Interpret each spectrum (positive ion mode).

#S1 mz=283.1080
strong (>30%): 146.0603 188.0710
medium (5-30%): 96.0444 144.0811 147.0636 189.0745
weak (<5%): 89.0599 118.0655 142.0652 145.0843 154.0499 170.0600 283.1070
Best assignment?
The ion is C16H15N2O3+. This scan alone may not settle the call. Confidence 0.92. Elutes at 139 s.
Fragment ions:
- m/z 96.0444 C5H6NO+
- m/z 144.0811 C10H10N+
- m/z 146.0603 C9H8NO+
- m/z 188.0710 C11H10NO2+ loss of C5H5NO
- m/z 283.1070 C16H15N2O3+ (precursor)
Candidates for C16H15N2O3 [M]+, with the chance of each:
- O=C(O)C(Cc1c[nH]c2ccccc12)[n+]1cccc(O)c1 (in silico): 18%
- none of these: 82%

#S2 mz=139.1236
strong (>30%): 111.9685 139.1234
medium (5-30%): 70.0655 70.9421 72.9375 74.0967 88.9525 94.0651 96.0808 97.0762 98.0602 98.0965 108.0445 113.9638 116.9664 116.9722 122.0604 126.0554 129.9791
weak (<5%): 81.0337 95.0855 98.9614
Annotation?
Tentative composition C8H15N2+. The call may need more than this one scan. Elutes at 143 s.

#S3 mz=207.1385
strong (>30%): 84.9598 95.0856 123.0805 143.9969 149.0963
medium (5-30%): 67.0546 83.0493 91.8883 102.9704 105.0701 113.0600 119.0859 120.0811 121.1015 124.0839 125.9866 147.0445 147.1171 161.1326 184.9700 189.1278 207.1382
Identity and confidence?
Neutral losses: H2O to 189.1278, CH2O2 to 161.1326, C2H4O2 to 147.1171. Low-mass fragments fit 161.1326 C12H17+, 149.0963 C10H13O+, 147.1171 C11H15+, 121.1015 C9H13+, 119.0859 C9H11+, 113.0600 C6H9O2+, 105.0701 C8H9+, 95.0856 C7H11+, 83.0493 C5H7O+, 67.0546 C5H7+. Formula: undetermined. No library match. Elutes at 147 s.

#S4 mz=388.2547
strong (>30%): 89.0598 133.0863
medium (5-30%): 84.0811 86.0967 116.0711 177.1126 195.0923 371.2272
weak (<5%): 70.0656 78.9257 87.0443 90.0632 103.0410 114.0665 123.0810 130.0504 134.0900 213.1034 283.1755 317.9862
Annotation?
Likely Octaethylene glycol, OCCOCCOCCOCCOCCOCCOCCOCCO (C16H34O9, [M+NH4]+). Likely class: Organooxygen compounds. Confidence 0.88. Elutes at 143 s.
Fragment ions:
- m/z 89.0598 C4H9O2+ (*CCOCCO)
- m/z 133.0863 C6H13O3+ (*CCOCCOCCO)
- m/z 177.1126 C8H17O4+ (*CCOCCOCCOCCO)
- m/z 371.2272 C16H35O9+ loss of NH3
Candidates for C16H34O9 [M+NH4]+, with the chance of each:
- Octaethylene glycol, OCCOCCOCCOCCOCCOCCOCCOCCO: 88%
- none of these: 12%

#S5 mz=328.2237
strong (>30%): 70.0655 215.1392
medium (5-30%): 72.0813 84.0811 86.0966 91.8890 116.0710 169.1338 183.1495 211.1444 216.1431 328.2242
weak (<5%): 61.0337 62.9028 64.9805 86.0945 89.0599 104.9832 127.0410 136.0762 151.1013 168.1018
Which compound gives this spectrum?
Tentatively CCC(C)C(NC(=O)C1CCCN1C(=O)C(N)C(C)C)C(=O)O or a related isomer (C16H29N3O4, [M+H]+). Confidence 0.52. Elutes at 139 s.
Fragment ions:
- m/z 70.0655 C4H8N+
- m/z 72.0813 C4H10N+
- m/z 84.0811 C5H10N+
- m/z 86.0966 C5H12N+
- m/z 116.0710 C5H10NO2+
- m/z 136.0762 C8H10NO+
- m/z 169.1338 C9H17N2O+
- m/z 183.1495 C10H19N2O+
- m/z 211.1444 C11H19N2O2+
- m/z 215.1392 C10H19N2O3+
- m/z 328.2242 C16H30N3O4+ (precursor)
Candidates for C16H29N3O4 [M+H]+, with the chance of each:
- Ile-Pro-Val, CCC(C)C(N)C(=O)N1CCCC1C(=O)NC(C(=O)O)C(C)C: 28%
- Leu-Pro-Val, CC(C)CC(N)C(=O)N1CCCC1C(=O)NC(C(=O)O)C(C)C: 10%
- CCC(C)C(NC(=O)C1CCCN1C(=O)C(N)C(C)C)C(=O)O: 3%
- none of these: 59%

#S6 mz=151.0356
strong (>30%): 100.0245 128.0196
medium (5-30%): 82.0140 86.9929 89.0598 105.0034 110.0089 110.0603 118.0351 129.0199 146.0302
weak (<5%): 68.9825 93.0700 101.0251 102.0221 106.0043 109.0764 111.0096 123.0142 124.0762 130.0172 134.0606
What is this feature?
Probably not a sample metabolite as such: magnesium adduct ion, MgC5H7N2O2+. Confidence 0.79. Elutes at 146 s.

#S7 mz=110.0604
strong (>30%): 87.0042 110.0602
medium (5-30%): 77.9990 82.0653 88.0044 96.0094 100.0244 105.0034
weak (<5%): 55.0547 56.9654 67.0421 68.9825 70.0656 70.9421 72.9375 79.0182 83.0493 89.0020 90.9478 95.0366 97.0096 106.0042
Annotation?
The ion is C6H8NO+. This scan alone may not settle the call. Some main peaks are unassigned, so the spectrum may be mixed. Elutes at 139 s.

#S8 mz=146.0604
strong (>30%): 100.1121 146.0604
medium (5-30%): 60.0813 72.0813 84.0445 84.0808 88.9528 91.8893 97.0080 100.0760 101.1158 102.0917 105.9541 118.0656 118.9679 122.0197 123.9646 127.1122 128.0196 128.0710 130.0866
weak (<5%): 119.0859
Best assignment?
The ion is C9H8NO+. This scan alone may not settle the call. Some main peaks are unassigned, so the spectrum may be mixed. Elutes at 146 s.

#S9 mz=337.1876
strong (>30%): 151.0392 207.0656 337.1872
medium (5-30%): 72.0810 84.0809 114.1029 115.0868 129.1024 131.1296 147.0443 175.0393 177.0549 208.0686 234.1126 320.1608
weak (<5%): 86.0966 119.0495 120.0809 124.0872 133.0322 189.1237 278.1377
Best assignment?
Likely Sinapoylagmatine, COc1cc(C=CC(=O)NCCCCN=C(N)N)cc(OC)c1O or a close isomer (C16H24N4O4, [M+H]+). Confidence 0.84. Elutes at 146 s.
Fragment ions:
- m/z 72.0810 C4H10N+
- m/z 84.0809 C5H10N+
- m/z 114.1029 C5H12N3+
- m/z 115.0868 C5H11N2O+
- m/z 129.1024 C6H13N2O+
- m/z 131.1296 C5H15N4+
- m/z 147.0443 C9H7O2+
- m/z 151.0392 C8H7O3+
- m/z 175.0393 C10H7O3+
- m/z 177.0549 C10H9O3+
- m/z 207.0656 C11H11O4+
- m/z 234.1126 C13H16NO3+
- m/z 320.1608 C16H22N3O4+ loss of NH3
- m/z 337.1872 C16H25N4O4+ (precursor)
Candidates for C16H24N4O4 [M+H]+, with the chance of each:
- Sinapoylagmatine, COc1cc(C=CC(=O)NCCCCN=C(N)N)cc(OC)c1O: 42%
- none of these: 58%

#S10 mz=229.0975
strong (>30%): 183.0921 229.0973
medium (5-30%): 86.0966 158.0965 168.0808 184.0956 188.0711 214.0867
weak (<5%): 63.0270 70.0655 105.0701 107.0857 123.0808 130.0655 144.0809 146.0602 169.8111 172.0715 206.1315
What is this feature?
[M+H]+ of C13H12N2O2; best candidate, uncertain: CC1=NC(C(=O)O)Cc2c1[nH]c1ccccc21. Confidence 0.55. Elutes at 138 s.
Fragment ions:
- m/z 130.0655 C9H8N+ loss of C4H5NO2
- m/z 144.0809 C10H10N+ loss of C3H3NO2
- m/z 158.0965 C11H12N+ loss of C2HNO2
- m/z 168.0808 C12H10N+ loss of CH3NO2
- m/z 183.0921 C12H11N2+ loss of CH2O2
- m/z 188.0711 C11H10NO2+ loss of C2H3N
- m/z 229.0973 C13H13N2O2+ (precursor)
Candidates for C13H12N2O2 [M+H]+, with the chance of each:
- CC1=NC(C(=O)O)Cc2c1[nH]c1ccccc21: 55%
- none of these: 45%

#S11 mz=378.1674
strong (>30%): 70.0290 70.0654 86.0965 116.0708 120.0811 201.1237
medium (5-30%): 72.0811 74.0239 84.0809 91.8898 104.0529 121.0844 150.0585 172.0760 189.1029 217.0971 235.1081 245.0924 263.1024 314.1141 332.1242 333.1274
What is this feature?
Tentatively Asp-Phe-Pro, NC(CC(=O)O)C(=O)NC(Cc1ccccc1)C(=O)N1CCCC1C(=O)O or a related isomer (C18H23N3O6, [M+H]+). Confidence 0.66. Elutes at 142 s.
Fragment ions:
- m/z 70.0290 C3H4NO+
- m/z 70.0654 C4H8N+
- m/z 72.0811 C4H10N+
- m/z 74.0239 C2H4NO2+
- m/z 84.0809 C5H10N+
- m/z 86.0965 C5H12N+
- m/z 116.0708 C5H10NO2+
- m/z 120.0811 C8H10N+
- m/z 172.0760 C11H10NO+
- m/z 189.1029 C11H13N2O+
- m/z 201.1237 C9H17N2O3+
- m/z 217.0971 C12H13N2O2+
- m/z 235.1081 C12H15N2O3+
- m/z 245.0924 C13H13N2O3+
- m/z 263.1024 C13H15N2O4+
- m/z 314.1141 C16H16N3O4+ loss of C2H8O2
- m/z 332.1242 C16H18N3O5+ loss of C2H6O
Candidates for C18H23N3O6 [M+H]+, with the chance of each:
- Asp-Phe-Pro, NC(CC(=O)O)C(=O)NC(Cc1ccccc1)C(=O)N1CCCC1C(=O)O: 66%
- none of these: 34%

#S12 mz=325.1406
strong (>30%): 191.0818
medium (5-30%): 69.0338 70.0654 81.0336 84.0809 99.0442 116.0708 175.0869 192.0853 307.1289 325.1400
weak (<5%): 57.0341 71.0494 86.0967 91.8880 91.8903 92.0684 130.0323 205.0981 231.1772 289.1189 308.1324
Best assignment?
Likely Quinoxalinedione + 2Methyl +, Cc1cc2[nH]c(=O)c(=O)n(CC(O)C(O)C(O)CO)c2cc1C (C15H20N2O6, [M+H]+). Likely class: Diazanaphthalenes. Confidence 0.81. Elutes at 144 s.
Fragment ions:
- m/z 69.0338 C4H5O+
- m/z 70.0654 C4H8N+
- m/z 71.0494 C4H7O+
- m/z 81.0336 C5H5O+
- m/z 84.0809 C5H10N+
- m/z 86.0967 C5H12N+
- m/z 99.0442 C5H7O2+
- m/z 116.0708 C5H10NO2+
- m/z 175.0869 C10H11N2O+
- m/z 191.0818 C10H11N2O2+ (*n1c(=O)c(=O)[nH]c2cc(C)c(C)cc21)
- m/z 307.1289 C15H19N2O5+ loss of H2O
- m/z 325.1400 C15H21N2O6+ (precursor)
Candidates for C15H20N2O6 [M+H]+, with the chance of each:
- Quinoxalinedione + 2Methyl +, Cc1cc2[nH]c(=O)c(=O)n(CC(O)C(O)C(O)CO)c2cc1C: 81%
- none of these: 19%

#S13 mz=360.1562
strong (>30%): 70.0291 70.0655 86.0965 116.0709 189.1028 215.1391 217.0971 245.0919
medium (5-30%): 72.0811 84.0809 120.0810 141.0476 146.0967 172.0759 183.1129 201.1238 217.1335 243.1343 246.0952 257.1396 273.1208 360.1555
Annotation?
Tentative composition C18H22N3O5+. Another ion of the same compound would help confirm this. Confidence 0.88. Elutes at 147 s.
Fragment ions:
- m/z 70.0291 C3H4NO+
- m/z 70.0655 C4H8N+
- m/z 72.0811 C4H10N+
- m/z 84.0809 C5H10N+
- m/z 86.0965 C5H12N+
- m/z 116.0709 C5H10NO2+
- m/z 120.0810 C8H10N+
- m/z 146.0967 C10H12N+
- m/z 172.0759 C11H10NO+
- m/z 183.1129 C9H15N2O2+
- m/z 189.1028 C11H13N2O+
- m/z 201.1238 C9H17N2O3+
- m/z 217.0971 C12H13N2O2+
- m/z 217.1335 C13H17N2O+
- m/z 245.0919 C13H13N2O3+
- m/z 360.1555 C18H22N3O5+ (precursor)

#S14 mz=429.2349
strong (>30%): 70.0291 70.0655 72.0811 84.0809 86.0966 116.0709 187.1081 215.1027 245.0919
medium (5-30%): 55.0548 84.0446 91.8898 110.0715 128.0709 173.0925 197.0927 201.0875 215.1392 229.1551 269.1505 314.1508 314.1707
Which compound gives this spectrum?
Ion C19H33N4O7+, likely [M+H]+ of C19H32N4O7; structure open. This scan alone may not settle the call. Confidence 0.86. Elutes at 142 s.
Fragment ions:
- m/z 55.0548 C4H7+
- m/z 70.0291 C3H4NO+
- m/z 70.0655 C4H8N+
- m/z 72.0811 C4H10N+
- m/z 84.0446 C4H6NO+
- m/z 84.0809 C5H10N+
- m/z 86.0966 C5H12N+
- m/z 110.0715 C5H8N3+
- m/z 116.0709 C5H10NO2+
- m/z 128.0709 C6H10NO2+
- m/z 173.0925 C7H13N2O3+
- m/z 187.1081 C8H15N2O3+
- m/z 197.0927 C9H13N2O3+
- m/z 201.0875 C8H13N2O4+
- m/z 215.1027 C9H15N2O4+
- m/z 215.1392 C10H19N2O3+
- m/z 229.1551 C11H21N2O3+
- m/z 269.1505 C13H21N2O4+
- m/z 314.1508 C17H20N3O3+
- m/z 314.1707 C14H24N3O5+

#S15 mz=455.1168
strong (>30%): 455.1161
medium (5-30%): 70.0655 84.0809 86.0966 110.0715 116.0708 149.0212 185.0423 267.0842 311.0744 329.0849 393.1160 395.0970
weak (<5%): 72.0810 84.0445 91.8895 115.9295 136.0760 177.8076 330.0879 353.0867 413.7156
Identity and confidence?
Neutral losses: C2H4O2 to 395.0970. Low-mass fragments fit 136.0760 C8H10NO+, 116.0708 C5H10NO2+, 110.0715 C5H8N3+, 86.0966 C5H12N+, 84.0809 C5H10N+, 84.0445 C4H6NO+, 72.0810 C4H10N+, 70.0655 C4H8N+. Formula: undetermined. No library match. Elutes at 137 s.

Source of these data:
Source: Mus musculus
Mass spectrometer: Q Exactive
Treatment: mono-colonized with Clostridium perfringes
Material: feces
Dataset: Mono-Colonized GF Reporter Mice
Keywords: Germ-free, Mouse
